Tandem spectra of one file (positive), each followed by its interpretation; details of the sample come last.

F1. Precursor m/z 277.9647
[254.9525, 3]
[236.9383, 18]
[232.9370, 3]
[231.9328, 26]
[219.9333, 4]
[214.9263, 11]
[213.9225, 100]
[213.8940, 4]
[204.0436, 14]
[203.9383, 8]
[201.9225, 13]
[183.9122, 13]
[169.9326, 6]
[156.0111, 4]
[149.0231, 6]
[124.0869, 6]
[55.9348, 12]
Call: Reads as inorganic or metal-containing ion. Retention time: 4.3 min.

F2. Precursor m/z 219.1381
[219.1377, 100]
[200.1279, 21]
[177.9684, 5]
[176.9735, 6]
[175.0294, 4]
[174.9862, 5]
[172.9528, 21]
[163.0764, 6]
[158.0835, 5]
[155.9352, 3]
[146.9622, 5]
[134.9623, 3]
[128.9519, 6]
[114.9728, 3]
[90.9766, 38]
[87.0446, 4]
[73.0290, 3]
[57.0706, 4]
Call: Tentative composition C14H19O2+. This spectrum alone may not be enough to confirm it. Retention time: 4.3 min.

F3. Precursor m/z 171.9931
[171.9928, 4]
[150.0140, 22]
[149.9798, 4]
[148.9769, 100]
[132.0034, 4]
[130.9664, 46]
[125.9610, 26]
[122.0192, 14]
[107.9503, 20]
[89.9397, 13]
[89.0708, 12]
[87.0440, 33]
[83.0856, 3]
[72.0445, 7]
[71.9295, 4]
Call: Reads as inorganic or metal-containing ion. Retention time: 4.3 min.

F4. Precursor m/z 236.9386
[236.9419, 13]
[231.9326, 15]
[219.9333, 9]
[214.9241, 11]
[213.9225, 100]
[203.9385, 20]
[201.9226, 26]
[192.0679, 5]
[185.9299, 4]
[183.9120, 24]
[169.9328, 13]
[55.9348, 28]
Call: Reads as inorganic or metal-containing ion. Retention time: 4.3 min.

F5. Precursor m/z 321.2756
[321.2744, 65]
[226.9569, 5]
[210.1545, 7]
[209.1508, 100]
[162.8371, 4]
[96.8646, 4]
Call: Formula candidates: C19H36F3+ 0.96. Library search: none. Retention time: 4.3 min.

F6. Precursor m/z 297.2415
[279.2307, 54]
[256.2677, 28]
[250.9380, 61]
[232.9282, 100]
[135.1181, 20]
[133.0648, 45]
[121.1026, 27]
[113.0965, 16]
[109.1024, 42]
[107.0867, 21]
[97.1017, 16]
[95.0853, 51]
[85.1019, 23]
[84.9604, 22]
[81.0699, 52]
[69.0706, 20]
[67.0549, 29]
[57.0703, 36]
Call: Ion formula C18H33O3+; adduct and structure open. Retention time: 4.3 min.

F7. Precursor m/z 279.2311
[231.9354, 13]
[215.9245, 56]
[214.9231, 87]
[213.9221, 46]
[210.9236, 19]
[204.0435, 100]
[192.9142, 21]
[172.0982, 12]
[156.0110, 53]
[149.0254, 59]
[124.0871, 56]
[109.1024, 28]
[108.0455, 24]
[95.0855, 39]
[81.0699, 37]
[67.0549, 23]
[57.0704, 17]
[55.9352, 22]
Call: Ion formula C18H31O2+; adduct and structure open. Some main peaks are unassigned, so the spectrum may be mixed. Retention time: 4.3 min.

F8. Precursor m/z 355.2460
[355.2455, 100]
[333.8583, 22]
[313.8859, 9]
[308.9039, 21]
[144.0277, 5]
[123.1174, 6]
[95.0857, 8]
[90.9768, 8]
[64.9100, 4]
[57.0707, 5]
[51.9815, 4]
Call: Tentative composition C20H35O5+. A better scan would help confirm this. Retention time: 4.4 min.

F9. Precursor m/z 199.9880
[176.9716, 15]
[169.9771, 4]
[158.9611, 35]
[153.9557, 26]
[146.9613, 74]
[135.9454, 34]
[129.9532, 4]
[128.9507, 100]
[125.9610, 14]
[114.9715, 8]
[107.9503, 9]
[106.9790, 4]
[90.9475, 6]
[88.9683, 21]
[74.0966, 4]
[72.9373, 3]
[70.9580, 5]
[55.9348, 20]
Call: Reads as inorganic or metal-containing ion. Retention time: 4.4 min.

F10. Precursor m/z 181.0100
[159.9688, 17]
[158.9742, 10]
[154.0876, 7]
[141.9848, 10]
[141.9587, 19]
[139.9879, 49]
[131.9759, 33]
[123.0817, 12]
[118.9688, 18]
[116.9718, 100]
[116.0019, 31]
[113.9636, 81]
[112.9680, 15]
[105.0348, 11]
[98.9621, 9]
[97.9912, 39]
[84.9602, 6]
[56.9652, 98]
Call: Reads as inorganic or metal-containing ion. Retention time: 4.4 min.

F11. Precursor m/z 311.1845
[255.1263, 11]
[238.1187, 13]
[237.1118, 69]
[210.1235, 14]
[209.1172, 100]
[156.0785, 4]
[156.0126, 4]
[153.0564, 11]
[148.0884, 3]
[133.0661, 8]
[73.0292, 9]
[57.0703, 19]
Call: C17H27O5+; most likely C17H26O5 as [M+H]+. No structure assigned. Retention time: 4.4 min.
Peak formulas, by exact mass: m/z 57.0703 C4H9+; m/z 73.0292 C3H5O2+; m/z 209.1172 C12H17O3+; m/z 237.1118 C13H17O4+ loss of C4H10O; m/z 238.1187 C13H18O4+•

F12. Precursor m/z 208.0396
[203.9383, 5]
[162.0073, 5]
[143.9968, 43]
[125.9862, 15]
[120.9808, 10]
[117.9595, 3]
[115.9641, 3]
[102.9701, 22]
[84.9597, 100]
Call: Probably not a sample metabolite as such: calcium adduct ion, CaC7H10N3O2+. Retention time: 4.4 min.

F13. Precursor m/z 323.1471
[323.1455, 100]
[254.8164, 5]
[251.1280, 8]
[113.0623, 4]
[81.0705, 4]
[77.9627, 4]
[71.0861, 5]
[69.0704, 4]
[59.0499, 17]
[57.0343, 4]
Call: Tentative composition C15H24NaO6+. A better scan would help confirm this. Retention time: 4.5 min.
Peak formulas, by exact mass: m/z 57.0343 C3H5O+; m/z 59.0499 C3H7O+; m/z 69.0704 C5H9+; m/z 71.0861 C5H11+; m/z 81.0705 C6H9+; m/z 251.1280 C14H19O4+ loss of CH5NaO2; m/z 323.1455 precursor

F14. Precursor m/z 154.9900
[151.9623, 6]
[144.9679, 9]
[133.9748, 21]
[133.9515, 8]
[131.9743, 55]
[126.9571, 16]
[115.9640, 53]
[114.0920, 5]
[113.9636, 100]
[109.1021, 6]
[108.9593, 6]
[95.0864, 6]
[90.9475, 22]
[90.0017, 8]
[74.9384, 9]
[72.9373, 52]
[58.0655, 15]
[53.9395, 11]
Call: Reads as inorganic or metal-containing ion. Retention time: 4.5 min.

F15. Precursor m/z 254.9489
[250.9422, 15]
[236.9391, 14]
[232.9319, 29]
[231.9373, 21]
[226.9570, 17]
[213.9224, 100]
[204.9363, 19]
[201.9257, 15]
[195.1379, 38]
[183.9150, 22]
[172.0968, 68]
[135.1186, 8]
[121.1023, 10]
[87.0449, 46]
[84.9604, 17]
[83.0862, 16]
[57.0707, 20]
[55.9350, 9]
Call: Reads as inorganic or metal-containing ion. A better scan would help confirm this. Retention time: 4.5 min.

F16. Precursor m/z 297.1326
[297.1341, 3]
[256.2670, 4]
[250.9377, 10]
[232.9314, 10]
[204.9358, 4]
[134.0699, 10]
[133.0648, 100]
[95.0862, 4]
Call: C15H21O6+; most likely C15H20O6 as [M+H]+. No structure assigned. Retention time: 4.5 min.
Peak formulas, by exact mass: m/z 133.0648 C9H9O+; m/z 297.1341 precursor

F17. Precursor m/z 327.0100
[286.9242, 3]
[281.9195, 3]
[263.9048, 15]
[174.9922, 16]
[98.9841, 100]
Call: Tentative composition C9H19Cl3O4P+. Retention time: 4.5 min.
Possible structures for C9H18Cl3O4P [M+H]+ (probability): Tris(2-chloropropyl) phosphate, CC(Cl)COP(=O)(OCC(C)Cl)OCC(C)Cl, p=37%; Tris(1-chloro-2-propyl)phosphate, CC(CCl)OP(=O)(OC(C)CCl)OC(C)CCl, p=17%; bis(1-chloropropan-2-yl) 2-chloropropyl phosphate, CC(Cl)COP(=O)(OC(C)CCl)OC(C)CCl, p=6%; 1-chloropropan-2-yl bis(2-chloropropyl) phosphate, CC(Cl)COP(=O)(OCC(C)Cl)OC(C)CCl, p=4%; Tris(3-chloropropyl) phosphate, O=P(OCCCCl)(OCCCCl)OCCCCl, p=4%; not listed, p=32%

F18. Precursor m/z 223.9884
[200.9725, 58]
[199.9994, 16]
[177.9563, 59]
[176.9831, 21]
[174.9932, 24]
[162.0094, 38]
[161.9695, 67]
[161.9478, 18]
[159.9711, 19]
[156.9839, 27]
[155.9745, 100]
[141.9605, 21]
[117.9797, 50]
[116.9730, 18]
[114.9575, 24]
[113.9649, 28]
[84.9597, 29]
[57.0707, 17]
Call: Reads as inorganic or metal-containing ion. A better scan would help confirm this. Retention time: 4.5 min.

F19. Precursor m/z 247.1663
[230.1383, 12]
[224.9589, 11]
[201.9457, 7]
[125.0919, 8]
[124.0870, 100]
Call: Tentative composition C12H19N6+. A better scan would help confirm this. Retention time: 4.6 min.
Peak formulas, by exact mass: m/z 124.0870 C6H10N3+

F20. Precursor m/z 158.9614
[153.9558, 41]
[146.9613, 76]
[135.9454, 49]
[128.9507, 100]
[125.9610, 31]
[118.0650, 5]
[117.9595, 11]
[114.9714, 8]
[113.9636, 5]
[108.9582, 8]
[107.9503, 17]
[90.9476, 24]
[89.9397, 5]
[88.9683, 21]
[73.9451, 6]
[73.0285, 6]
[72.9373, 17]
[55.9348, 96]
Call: Reads as inorganic or metal-containing ion. Retention time: 4.6 min.

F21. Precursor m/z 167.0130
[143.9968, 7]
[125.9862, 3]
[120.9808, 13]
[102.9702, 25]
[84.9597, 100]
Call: Reads as inorganic or metal-containing ion. Retention time: 4.6 min.

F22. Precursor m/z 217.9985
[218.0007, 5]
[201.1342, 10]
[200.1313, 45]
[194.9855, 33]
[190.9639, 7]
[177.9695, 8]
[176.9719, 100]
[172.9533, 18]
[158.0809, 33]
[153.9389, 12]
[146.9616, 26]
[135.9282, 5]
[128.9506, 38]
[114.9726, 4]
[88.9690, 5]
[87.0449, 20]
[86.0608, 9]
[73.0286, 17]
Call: Reads as inorganic or metal-containing ion. Retention time: 4.6 min.

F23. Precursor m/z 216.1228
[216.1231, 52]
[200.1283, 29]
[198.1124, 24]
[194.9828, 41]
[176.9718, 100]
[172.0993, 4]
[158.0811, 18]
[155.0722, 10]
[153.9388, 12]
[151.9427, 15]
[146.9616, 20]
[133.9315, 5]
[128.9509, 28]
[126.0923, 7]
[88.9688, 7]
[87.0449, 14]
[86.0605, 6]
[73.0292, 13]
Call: Tentative composition C10H18NO4+. A better scan would help confirm this. Some main peaks are unassigned, so the spectrum may be mixed. Retention time: 4.6 min.

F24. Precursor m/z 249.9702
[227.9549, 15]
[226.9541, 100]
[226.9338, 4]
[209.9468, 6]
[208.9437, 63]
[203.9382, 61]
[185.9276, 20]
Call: Reads as inorganic or metal-containing ion. Retention time: 4.6 min.

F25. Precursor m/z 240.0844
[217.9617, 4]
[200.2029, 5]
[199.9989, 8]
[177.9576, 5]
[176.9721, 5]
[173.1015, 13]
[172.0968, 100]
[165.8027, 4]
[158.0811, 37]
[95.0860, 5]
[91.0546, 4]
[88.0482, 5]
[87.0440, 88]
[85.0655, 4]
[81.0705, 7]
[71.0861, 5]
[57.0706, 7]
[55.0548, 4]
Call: C11H14NO5+; most likely C11H13NO5 as [M+H]+. No structure assigned. Retention time: 4.6 min.
Peak formulas, by exact mass: m/z 55.0548 C4H7+; m/z 57.0706 C4H9+; m/z 71.0861 C5H11+; m/z 81.0705 C6H9+; m/z 85.0655 C5H9O+; m/z 87.0440 C4H7O2+; m/z 91.0546 C7H7+; m/z 95.0860 C7H11+; m/z 158.0811 C7H12NO3+ loss of C4H2O2

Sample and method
Mass spectrometer: Q Exactive
This injection: method: C18 RP-UHPLC, positive mode, Q Exactive; run type: blank
Dataset: ONR HumanStudy
